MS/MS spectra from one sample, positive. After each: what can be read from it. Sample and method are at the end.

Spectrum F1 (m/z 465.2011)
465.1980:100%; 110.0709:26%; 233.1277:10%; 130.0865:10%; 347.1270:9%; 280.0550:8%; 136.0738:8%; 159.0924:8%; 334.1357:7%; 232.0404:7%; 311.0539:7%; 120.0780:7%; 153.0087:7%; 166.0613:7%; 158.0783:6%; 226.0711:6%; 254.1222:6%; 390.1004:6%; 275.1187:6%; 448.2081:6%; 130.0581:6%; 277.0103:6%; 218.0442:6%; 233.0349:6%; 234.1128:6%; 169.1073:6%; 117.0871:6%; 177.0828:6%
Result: Fragments with one fitting formula: 130.0865 C6H12NO2+, 110.0709 C5H8N3+. Often a marker: 110.0709 (histidine immonium); isomers are possible. RT 3.5 min.

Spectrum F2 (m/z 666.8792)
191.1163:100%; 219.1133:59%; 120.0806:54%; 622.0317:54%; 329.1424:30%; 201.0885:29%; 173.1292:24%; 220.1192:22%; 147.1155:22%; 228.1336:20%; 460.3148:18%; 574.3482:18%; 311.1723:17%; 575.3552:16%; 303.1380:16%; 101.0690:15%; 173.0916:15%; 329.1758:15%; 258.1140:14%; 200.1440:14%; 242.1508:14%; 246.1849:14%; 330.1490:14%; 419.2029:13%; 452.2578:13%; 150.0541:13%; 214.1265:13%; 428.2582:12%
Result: Fragments with one fitting formula: 173.0916 C7H13N2O3+, 120.0806 C8H10N+. Often a marker: 120.0806 (phenylalanine immonium); isomers are possible. RT 3.7 min.

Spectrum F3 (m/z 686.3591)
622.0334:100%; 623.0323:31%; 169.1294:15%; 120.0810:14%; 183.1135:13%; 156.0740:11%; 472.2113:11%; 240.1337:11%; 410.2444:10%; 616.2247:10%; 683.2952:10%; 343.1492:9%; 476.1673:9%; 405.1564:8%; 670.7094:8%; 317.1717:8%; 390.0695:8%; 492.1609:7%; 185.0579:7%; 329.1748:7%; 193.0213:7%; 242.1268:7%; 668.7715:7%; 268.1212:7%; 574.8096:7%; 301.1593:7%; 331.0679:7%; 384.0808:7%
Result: Fragments with one fitting formula: 120.0810 C8H10N+. RT 3.9 min.

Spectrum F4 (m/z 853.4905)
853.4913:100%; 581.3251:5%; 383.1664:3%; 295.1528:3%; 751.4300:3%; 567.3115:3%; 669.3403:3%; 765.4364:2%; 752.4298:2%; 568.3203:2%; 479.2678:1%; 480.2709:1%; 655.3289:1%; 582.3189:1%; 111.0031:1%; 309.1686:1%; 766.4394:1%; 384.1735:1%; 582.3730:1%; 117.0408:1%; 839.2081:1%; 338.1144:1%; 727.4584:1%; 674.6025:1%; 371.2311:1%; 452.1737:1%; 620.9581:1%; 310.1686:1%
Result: Unassigned. RT 8.9 min.

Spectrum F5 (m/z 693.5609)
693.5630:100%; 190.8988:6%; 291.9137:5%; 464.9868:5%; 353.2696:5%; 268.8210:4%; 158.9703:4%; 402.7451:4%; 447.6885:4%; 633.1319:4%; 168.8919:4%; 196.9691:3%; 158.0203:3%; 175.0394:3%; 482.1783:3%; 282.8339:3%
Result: Likely inorganic or metal-containing ion. RT 10.8 min.

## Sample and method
Sample origin: Mus musculus
MS platform: impact
Method: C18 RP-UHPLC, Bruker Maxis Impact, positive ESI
Extract: methanol-water (1:1)
Health: healthy
Material: caecum tissue
Dataset: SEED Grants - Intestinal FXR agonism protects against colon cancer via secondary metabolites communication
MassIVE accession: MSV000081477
